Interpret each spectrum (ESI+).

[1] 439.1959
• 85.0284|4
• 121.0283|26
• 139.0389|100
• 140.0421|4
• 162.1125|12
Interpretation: C22H31O9+; most likely C22H30O9 as [M+H]+. No structure assigned. Likely class: Organooxygen compounds. This ion alone may not settle the call. (p = 0.89). It comes off at 5.1 min.
Assigned peaks: 139.0389 C7H7O3+ | 121.0283 C7H5O2+

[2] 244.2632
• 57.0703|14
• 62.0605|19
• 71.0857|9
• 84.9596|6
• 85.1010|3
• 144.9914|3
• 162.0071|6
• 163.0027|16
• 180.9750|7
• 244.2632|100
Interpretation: C15H34NO+; most likely C15H33NO as [M+H]+. No structure assigned. It comes off at 5.1 min.

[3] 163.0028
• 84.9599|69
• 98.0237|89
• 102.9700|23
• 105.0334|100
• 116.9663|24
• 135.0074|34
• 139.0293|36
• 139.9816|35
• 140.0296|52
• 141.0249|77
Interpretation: Neutral losses: CO to 135.0074. Small ions: 98.0237 C4H4NO2+. It comes off at 5.2 min.

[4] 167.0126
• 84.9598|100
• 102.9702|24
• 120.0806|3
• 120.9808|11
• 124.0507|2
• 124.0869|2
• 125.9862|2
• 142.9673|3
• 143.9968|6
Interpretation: Reads as inorganic or metal-containing ion. (p = 0.80). It comes off at 5.2 min.

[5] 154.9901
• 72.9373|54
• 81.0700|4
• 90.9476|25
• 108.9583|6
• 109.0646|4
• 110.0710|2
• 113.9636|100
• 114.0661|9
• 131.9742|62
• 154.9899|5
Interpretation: Reads as inorganic or metal-containing ion. (p = 0.80). It comes off at 5.2 min.

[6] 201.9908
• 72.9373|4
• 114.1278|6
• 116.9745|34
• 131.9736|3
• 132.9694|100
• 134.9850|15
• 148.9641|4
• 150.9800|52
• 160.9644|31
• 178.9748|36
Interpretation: Reads as inorganic or metal-containing ion. (p = 0.80). It comes off at 5.2 min.

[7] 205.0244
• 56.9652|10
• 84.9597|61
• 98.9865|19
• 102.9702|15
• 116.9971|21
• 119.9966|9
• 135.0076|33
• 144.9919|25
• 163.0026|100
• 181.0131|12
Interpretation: Reads as calcium adduct ion (CaC3H9N4O4+). (p = 0.82). It comes off at 5.2 min.

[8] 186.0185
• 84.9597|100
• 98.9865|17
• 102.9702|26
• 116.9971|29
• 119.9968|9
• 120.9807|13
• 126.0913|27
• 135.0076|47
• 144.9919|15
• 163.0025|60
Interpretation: Unknown. It comes off at 5.2 min.

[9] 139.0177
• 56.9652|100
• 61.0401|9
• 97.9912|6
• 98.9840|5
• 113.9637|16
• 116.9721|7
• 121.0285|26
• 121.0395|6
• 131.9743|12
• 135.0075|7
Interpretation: Reads as calcium adduct ion (CaC4H7N2O+). This scan alone may not settle the call. (p = 0.90). It comes off at 5.2 min.

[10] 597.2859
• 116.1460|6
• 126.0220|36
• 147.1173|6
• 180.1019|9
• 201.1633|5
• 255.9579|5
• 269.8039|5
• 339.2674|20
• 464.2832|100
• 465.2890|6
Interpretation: Tentative composition C26H49N2O9S2+. It comes off at 5.2 min.

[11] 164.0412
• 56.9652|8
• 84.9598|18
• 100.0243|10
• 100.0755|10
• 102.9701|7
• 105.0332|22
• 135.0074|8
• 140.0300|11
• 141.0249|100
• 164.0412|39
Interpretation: Neutral losses: CH2O2 + H2O to 100.0243. It comes off at 5.2 min.

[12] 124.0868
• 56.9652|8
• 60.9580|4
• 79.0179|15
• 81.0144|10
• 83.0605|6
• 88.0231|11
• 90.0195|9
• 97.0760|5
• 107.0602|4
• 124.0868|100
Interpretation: Tentative composition C6H10N3+. It comes off at 5.3 min.

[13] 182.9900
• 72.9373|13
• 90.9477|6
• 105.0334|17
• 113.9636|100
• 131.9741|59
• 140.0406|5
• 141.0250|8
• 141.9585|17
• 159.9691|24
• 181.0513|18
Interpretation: Reads as inorganic or metal-containing ion. (p = 0.80). It comes off at 5.3 min.

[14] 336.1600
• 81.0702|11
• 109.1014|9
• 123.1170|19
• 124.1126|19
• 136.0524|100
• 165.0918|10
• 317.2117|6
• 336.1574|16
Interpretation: Small ions: 124.1126 C8H14N+, 123.1170 C9H15+, 109.1014 C8H13+, 81.0702 C6H9+. It comes off at 5.3 min.

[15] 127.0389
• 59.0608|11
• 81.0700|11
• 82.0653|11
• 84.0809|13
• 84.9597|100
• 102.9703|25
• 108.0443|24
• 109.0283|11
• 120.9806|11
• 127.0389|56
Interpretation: Neutral losses: H2O to 109.0283. Small ions: 109.0283 C6H5O2+. It comes off at 5.3 min.

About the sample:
Sample origin: Homo sapiens
Mass spectrometer: Q Exactive
Preparation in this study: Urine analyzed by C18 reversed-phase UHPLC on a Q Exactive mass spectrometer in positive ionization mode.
Clinical group: healthy
Method: C18 RP-UHPLC positive mode, Q Exactive
Material: urine
Title: SEED Grants - - Urine
Tags: GNPS, Urine, SEED Grants, Metabolomics
